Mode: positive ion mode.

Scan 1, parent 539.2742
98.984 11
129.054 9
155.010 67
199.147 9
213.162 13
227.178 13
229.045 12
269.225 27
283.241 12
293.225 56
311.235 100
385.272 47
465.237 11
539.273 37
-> Best ion formula, uncertain: C28H44O8P+. Another ion of the same compound would help confirm this. Retention time: 175 s.
Annotated peaks: 539.273 = C28H44O8P+ (precursor); 465.237 = C25H38O6P+ loss of C3H6O2; 385.272 = C25H37O3+; 311.235 = C22H31O+; 293.225 = C22H29+; 283.241 = C21H31+; 269.225 = C20H29+; 229.045 = C6H14O7P+; 227.178 = C17H23+; 213.162 = C16H21+; 199.147 = C15H19+; 155.010 = C3H8O5P+; 129.054 = C6H9O3+; 98.984 = H4O4P+

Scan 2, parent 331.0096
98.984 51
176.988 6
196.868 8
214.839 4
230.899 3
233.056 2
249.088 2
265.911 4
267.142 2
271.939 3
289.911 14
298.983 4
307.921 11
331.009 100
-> Reads as inorganic or metal-containing ion. Retention time: 204 s.

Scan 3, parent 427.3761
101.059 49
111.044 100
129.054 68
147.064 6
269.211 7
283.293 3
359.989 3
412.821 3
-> Ion C26H51O4+, likely [M+H]+ of C26H50O4; structure open. Likely class: Fatty Acyls. Retention time: 105 s.
Annotated peaks: 269.211 = C16H29O3+; 147.064 = C6H11O4+; 129.054 = C6H9O3+; 111.044 = C6H7O2+; 101.059 = C5H9O2+
Possible structures for C26H50O4 [M+H]+ (probability): bis(8-methylnonyl) hexanedioate, CC(C)CCCCCCCOC(=O)CCCCC(=O)OCCCCCCCC(C)C 0.21; didecyl hexanedioate, CCCCCCCCCCOC(=O)CCCCC(=O)OCCCCCCCCCC 0.08; bis(5-methyl-2-propan-2-ylhexyl) hexanedioate, CC(C)CCC(COC(=O)CCCCC(=O)OCC(CCC(C)C)C(C)C)C(C)C 0.03; other 0.68

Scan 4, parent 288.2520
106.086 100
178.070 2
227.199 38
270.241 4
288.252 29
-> [M+H]+ of C16H33NO3; probably Lauryl diethanolamide, CCCCCCCCCCCC(=O)N(CCO)CCO or a near isomer. Likely class: Fatty Acyls. Retention time: 190 s.
Annotated peaks: 288.252 = C16H34NO3+ (precursor); 270.241 = C16H32NO2+ loss of H2O; 227.199 = C14H27O2+ loss of C2H7NO; 106.086 = C4H12NO2+
Possible structures for C16H33NO3 [M+H]+ (probability): Lauryl diethanolamide, CCCCCCCCCCCC(=O)N(CCO)CCO 0.43; other 0.57

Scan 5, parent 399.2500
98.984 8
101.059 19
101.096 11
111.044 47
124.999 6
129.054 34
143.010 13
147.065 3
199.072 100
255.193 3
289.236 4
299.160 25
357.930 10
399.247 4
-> [M+H]+ of C18H39O7P; probably Tri(butoxyethyl)phosphate, CCCCOCCOP(=O)(OCCOCCCC)OCCOCCCC or a near isomer. Likely class: Organic phosphoric acids and derivatives. Retention time: 74 s.
Annotated peaks: 399.247 = C18H40O7P+ (precursor); 299.160 = C12H28O6P+; 199.072 = C6H16O5P+; 143.010 = C2H8O5P+; 129.054 = C6H9O3+; 124.999 = C2H6O4P+; 111.044 = C6H7O2+; 101.096 = C6H13O+; 101.059 = C5H9O2+; 98.984 = H4O4P+
Possible structures for C18H39O7P [M+H]+ (probability): Tri(butoxyethyl)phosphate, CCCCOCCOP(=O)(OCCOCCCC)OCCOCCCC 0.43; other 0.57

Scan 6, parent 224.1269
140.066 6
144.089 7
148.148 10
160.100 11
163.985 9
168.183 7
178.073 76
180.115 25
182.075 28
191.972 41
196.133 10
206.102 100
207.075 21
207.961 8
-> Ion formula C12H18NO3+; adduct and structure open. A better scan would help confirm this. Much of the strong signal is not assigned to this ion. Retention time: 162 s.

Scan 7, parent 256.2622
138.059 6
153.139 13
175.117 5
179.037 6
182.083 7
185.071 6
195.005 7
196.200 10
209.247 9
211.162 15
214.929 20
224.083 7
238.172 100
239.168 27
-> Best ion formula, uncertain: C16H34NO+. A better scan would help confirm this. Much of the strong signal is not assigned to this ion. Retention time: 88 s.

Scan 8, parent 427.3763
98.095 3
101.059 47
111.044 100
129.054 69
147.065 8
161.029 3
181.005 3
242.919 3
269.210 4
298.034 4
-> Ion C26H51O4+, likely [M+H]+ of C26H50O4; structure open. Likely class: Fatty Acyls. Retention time: 43 s.
Annotated peaks: 147.065 = C6H11O4+; 129.054 = C6H9O3+; 111.044 = C6H7O2+; 101.059 = C5H9O2+
Possible structures for C26H50O4 [M+H]+ (probability): bis(8-methylnonyl) hexanedioate, CC(C)CCCCCCCOC(=O)CCCCC(=O)OCCCCCCCC(C)C 0.21; didecyl hexanedioate, CCCCCCCCCCOC(=O)CCCCC(=O)OCCCCCCCCCC 0.08; bis(5-methyl-2-propan-2-ylhexyl) hexanedioate, CC(C)CCC(COC(=O)CCCCC(=O)OCC(CCC(C)C)C(C)C)C(C)C 0.03; other 0.68

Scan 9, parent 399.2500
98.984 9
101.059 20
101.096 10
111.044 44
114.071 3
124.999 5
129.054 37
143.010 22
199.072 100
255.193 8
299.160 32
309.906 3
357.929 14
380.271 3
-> [M+H]+ of C18H39O7P; probably Tri(butoxyethyl)phosphate, CCCCOCCOP(=O)(OCCOCCCC)OCCOCCCC or a near isomer. Retention time: 139 s.
Annotated peaks: 299.160 = C12H28O6P+; 255.193 = C15H27O3+; 199.072 = C6H16O5P+; 143.010 = C2H8O5P+; 129.054 = C6H9O3+; 124.999 = C2H6O4P+; 111.044 = C6H7O2+; 101.096 = C6H13O+; 101.059 = C5H9O2+; 98.984 = H4O4P+
Possible structures for C18H39O7P [M+H]+ (probability): Tri(butoxyethyl)phosphate, CCCCOCCOP(=O)(OCCOCCCC)OCCOCCCC 0.43; other 0.57

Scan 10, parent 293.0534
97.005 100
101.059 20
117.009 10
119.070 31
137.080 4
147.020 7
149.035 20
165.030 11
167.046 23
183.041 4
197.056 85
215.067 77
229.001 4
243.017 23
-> Candidate ion formulas, none certain: C7H19O8P2+ (score 0.59, explains 100%); C12H15NaO5P+ (score 0.08, explains 100%). Top candidate: [M+H]+ of C7H18O8P2. If C7H19O8P2+: fragments: 243.017 C6H13O6P2+, 229.001 C5H11O6P2+, 197.056 C6H14O5P+, 183.041 C5H12O5P+, 167.046 C5H12O4P+, 165.030 C5H10O4P+, 149.035 C5H10O3P+, 147.020 C5H8O3P+, 137.080 C5H13O4+, 119.070 C5H11O3+, 101.059 C5H9O2+, 97.005 CH6O3P+. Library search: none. Retention time: 178 s.

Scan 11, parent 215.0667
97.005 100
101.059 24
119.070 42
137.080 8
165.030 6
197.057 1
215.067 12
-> Best ion formula, uncertain: C6H16O6P+. Likely class: Organic phosphonic acids and derivatives. Retention time: 183 s.
Annotated peaks: 215.067 = C6H16O6P+ (precursor); 165.030 = C5H10O4P+ loss of CH6O2; 119.070 = C5H11O3+ loss of CH5O3P; 101.059 = C5H9O2+; 97.005 = CH6O3P+

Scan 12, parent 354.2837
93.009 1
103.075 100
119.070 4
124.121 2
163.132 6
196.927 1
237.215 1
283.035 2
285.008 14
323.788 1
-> Best ion formula, uncertain: C17H40NO6+. Likely class: Organooxygen compounds. Retention time: 89 s.
Annotated peaks: 163.132 = C8H19O3+; 119.070 = C5H11O3+; 103.075 = C5H11O2+
Possible structures for C17H36O6 [M+NH4]+ (probability): CCCCOCCOCCOCOCCOCCOCCCC 0.50; other 0.50

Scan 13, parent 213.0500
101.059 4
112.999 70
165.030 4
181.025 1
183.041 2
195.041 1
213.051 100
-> Best ion formula, uncertain: C6H14O6P+. Retention time: 191 s.
Annotated peaks: 213.051 = C6H14O6P+ (precursor); 165.030 = C5H10O4P+ loss of CH4O2; 112.999 = CH6O4P+; 101.059 = C5H9O2+

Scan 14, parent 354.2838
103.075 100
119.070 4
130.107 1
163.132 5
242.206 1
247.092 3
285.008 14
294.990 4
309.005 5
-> Best ion formula, uncertain: C17H40NO6+. Likely class: Organooxygen compounds. Retention time: 151 s.
Annotated peaks: 163.132 = C8H19O3+; 103.075 = C5H11O2+
Possible structures for C17H36O6 [M+NH4]+ (probability): CCCCOCCOCCOCOCCOCCOCCCC 0.50; other 0.50

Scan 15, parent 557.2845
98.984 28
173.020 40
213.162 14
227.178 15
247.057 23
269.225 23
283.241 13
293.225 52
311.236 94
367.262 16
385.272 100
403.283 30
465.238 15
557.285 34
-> Likely the lipid LPG 22:6 (C28H45O9P, [M+H]+). Retention time: 173 s.
Annotated peaks: 557.285 = C28H46O9P+ (precursor); 465.238 = C25H38O6P+ loss of C3H8O3; 403.283 = C25H39O4+; 385.272 = C25H37O3+; 367.262 = C25H35O2+; 311.236 = C22H31O+; 293.225 = C22H29+; 283.241 = C21H31+; 269.225 = C20H29+; 247.057 = C6H16O8P+; 227.178 = C17H23+; 213.162 = C16H21+; 173.020 = C3H10O6P+; 98.984 = H4O4P+

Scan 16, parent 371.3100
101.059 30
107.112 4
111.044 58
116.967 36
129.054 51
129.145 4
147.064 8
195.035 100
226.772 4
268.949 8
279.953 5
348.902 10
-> Fragments with one fitting formula: 129.054 C6H9O3+, 111.044 C6H7O2+, 101.059 C5H9O2+. No formula scored well. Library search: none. Retention time: 60 s.

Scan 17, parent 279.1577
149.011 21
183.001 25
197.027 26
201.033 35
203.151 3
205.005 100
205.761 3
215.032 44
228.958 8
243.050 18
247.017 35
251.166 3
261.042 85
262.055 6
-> Ion formula C16H23O4+; adduct and structure open. A better scan would help confirm this. Much of the strong signal is not assigned to this ion. Retention time: 192 s.

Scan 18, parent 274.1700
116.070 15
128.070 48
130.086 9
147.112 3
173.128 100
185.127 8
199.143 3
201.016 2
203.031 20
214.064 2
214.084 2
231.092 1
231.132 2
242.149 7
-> No formula scored well. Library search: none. Retention time: 231 s.

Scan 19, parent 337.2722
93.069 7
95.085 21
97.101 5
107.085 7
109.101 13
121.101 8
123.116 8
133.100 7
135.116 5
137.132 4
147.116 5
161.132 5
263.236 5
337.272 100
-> Likely the lipid MG 18:2 (C21H38O4, [M+H-H2O]+). Retention time: 176 s.
Annotated peaks: 337.272 = C21H37O3+ (precursor); 263.236 = C18H31O+ loss of C3H6O2; 161.132 = C12H17+; 147.116 = C11H15+; 137.132 = C10H17+; 135.116 = C10H15+; 133.100 = C10H13+; 123.116 = C9H15+; 121.101 = C9H13+; 109.101 = C8H13+; 107.085 = C8H11+; 97.101 = C7H13+; 95.085 = C7H11+; 93.069 = C7H9+

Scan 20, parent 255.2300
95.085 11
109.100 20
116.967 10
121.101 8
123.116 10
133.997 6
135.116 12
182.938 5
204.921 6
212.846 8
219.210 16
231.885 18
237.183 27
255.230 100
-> Best ion formula, uncertain: C16H31O2+. Retention time: 107 s.

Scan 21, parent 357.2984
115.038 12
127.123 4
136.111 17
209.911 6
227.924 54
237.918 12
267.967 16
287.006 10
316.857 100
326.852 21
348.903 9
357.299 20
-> Best ion formula, uncertain: C21H41O4+. Much of the strong signal is not assigned to this ion. Retention time: 51 s.

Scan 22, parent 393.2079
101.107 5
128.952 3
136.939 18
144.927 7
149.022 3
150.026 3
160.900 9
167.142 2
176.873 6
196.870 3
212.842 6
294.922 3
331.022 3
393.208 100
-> Best ion formula, uncertain: C16H34NaO9+. Another ion of the same compound would help confirm this. Retention time: 202 s.

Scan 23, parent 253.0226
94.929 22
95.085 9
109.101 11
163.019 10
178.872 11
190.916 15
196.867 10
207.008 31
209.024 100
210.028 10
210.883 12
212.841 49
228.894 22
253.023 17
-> No formula scored well. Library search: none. Retention time: 207 s.

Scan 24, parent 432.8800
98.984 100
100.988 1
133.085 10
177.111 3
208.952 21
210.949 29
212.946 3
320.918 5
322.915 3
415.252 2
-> Reads as inorganic or metal-containing ion. Retention time: 216 s.

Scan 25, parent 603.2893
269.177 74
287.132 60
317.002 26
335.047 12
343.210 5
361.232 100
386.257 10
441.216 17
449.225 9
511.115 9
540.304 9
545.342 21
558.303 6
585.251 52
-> Best ion formula, uncertain: C29H48O11P+. A better scan would help confirm this. Retention time: 176 s.

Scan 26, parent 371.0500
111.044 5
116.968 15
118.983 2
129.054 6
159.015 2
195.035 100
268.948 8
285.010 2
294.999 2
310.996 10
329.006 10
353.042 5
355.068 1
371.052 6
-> Fragments with one fitting formula: 129.054 C6H9O3+, 111.044 C6H7O2+. No formula scored well. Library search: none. Retention time: 119 s.

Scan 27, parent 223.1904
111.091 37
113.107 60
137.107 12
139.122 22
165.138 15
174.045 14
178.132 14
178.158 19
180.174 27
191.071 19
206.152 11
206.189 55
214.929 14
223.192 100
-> Precursor loses C2H7N to 178.132. Fragments with one fitting formula: 165.138 C10H17N2+, 139.122 C8H15N2+, 137.107 C8H13N2+, 113.107 C6H13N2+, 111.091 C6H11N2+. No formula scored well. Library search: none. Retention time: 16 s.

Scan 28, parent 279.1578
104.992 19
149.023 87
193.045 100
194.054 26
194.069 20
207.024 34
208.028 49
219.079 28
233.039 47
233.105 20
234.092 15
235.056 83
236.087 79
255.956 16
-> Ion formula C16H23O4+; adduct and structure open. A better scan would help confirm this. Retention time: 39 s.

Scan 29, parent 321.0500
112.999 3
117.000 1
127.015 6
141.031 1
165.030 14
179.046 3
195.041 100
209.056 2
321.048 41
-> Candidate ion formulas, none certain: C16H14ClO5+ (score 0.09, explains 89%); C12H14N2NaO5S+ (score 0.09, explains 94%). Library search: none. Retention time: 195 s.

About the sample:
Sample origin: Mus musculus
Instrument: LTQ Orbitrap Velos
Study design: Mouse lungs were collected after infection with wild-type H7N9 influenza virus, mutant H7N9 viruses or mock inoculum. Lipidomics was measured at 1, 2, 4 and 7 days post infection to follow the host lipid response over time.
Time: 7 days
Material: lung
Method: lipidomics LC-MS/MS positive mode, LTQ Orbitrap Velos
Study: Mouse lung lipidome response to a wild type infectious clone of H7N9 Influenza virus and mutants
Keywords: omics, lipidomics, H7N9
